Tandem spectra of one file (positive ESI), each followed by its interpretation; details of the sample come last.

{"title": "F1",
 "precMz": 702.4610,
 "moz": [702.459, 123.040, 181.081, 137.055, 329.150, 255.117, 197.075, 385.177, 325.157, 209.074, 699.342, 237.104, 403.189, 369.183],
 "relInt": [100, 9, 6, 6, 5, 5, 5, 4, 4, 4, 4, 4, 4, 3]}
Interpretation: Unassigned. Eluted at 9.9 min.

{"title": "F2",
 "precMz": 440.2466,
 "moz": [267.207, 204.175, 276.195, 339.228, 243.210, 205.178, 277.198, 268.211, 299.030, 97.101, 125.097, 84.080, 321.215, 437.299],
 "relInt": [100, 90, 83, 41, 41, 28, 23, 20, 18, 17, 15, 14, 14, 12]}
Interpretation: Low-mass fragments fit 97.101 C7H13+, 84.080 C5H10N+. Eluted at 5.3 min.

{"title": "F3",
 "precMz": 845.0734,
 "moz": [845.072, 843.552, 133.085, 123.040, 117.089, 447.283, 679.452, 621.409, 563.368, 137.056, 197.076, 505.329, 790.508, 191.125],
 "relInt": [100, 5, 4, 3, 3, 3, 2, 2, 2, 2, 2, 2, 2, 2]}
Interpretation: Unassigned. Eluted at 9.7 min.

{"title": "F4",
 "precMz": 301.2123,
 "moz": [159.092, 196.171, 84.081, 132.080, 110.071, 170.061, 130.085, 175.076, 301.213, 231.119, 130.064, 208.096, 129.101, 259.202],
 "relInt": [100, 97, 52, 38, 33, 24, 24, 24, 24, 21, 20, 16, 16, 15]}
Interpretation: Ion formula C15H29N2O4+; adduct and structure open. A better scan would help confirm this. Eluted at 3.0 min.

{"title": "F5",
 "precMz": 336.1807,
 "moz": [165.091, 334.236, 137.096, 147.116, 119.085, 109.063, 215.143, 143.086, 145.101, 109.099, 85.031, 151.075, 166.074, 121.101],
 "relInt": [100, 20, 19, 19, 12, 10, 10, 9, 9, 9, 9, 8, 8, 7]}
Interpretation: Tentative composition C18H26NO5+. Eluted at 4.4 min.
Peak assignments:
119.085 C9H11+
121.101 C9H13+
137.096 C9H13O+
143.086 C11H11+
145.101 C11H13+
147.116 C11H15+
151.075 C9H11O2+
165.091 C10H13O2+
215.143 C15H19O+

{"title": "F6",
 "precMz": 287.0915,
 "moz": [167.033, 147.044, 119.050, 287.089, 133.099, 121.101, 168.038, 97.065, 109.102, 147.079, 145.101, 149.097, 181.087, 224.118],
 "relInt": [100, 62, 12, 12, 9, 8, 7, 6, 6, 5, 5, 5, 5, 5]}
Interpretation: Tentatively Sakuranetin, COc1cc(O)c2c(c1)OC(c1ccc(O)cc1)CC2=O or a related isomer (C16H14O5, [M+H]+). A better scan would help confirm this. Eluted at 5.3 min.
Peak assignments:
97.065 C6H9O+
147.044 C9H7O2+
147.079 C10H11O+
167.033 C8H7O4+
287.089 C16H15O5+ precursor

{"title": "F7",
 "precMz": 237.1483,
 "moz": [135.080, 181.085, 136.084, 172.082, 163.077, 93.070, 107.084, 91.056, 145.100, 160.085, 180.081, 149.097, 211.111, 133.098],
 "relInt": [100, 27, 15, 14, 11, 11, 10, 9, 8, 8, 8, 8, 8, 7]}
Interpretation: C14H21O3+; most likely C14H20O3 as [M+H]+. No structure assigned. Eluted at 4.4 min.
Peak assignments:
93.070 C7H9+
135.080 C9H11O+
181.085 C10H13O3+ loss of C4H8

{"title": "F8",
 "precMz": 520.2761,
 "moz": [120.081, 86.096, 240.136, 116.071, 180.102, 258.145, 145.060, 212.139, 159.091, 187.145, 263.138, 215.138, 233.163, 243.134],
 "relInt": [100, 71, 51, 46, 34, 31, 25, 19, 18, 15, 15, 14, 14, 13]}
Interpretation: Low-mass fragments fit 145.060 C5H9N2O3+, 120.081 C8H10N+, 116.071 C5H10NO2+, 86.096 C5H12N+. Eluted at 4.0 min.

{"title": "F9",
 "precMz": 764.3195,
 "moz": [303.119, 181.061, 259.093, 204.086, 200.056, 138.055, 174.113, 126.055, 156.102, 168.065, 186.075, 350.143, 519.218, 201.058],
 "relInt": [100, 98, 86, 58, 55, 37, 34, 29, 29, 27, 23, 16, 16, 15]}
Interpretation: Low-mass fragments fit 174.113 C8H16NO3+, 156.102 C8H14NO2+, 126.055 C6H8NO2+. Eluted at 2.9 min.

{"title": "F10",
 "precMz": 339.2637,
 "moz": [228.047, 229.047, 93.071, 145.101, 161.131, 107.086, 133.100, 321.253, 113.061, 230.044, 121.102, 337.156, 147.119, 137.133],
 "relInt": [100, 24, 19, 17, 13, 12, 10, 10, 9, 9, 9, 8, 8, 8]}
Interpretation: Low-mass fragments fit 145.101 C11H13+, 137.133 C10H17+, 133.100 C10H13+, 107.086 C8H11+, 93.071 C7H9+. Eluted at 5.5 min.

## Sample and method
Organism or sample type: Mus musculus
Mass spectrometer: maXis
Preparation in this study: Fecal samples extracted with methanol; C18 reversed-phase UHPLC, Bruker maXis Impact, positive polarity LC-MS/MS.
This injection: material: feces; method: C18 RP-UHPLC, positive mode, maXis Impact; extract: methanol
Title: SEED Mouse Fecal
